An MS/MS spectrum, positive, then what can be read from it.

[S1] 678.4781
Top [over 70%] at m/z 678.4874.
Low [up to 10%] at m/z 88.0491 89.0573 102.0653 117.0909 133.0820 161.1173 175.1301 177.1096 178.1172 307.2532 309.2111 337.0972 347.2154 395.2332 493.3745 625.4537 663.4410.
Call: Best ion formula, uncertain: C35H68NO11+. The call may need more than this one scan. RT = 429 s

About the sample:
Species: Homo sapiens
Acquired on: maXis
Preparation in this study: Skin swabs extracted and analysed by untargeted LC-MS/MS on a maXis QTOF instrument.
Clinical group: psoriasis
Material: skin swab
Project: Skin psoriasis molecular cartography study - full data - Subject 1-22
Tags: Skin, Psoriasis
MassIVE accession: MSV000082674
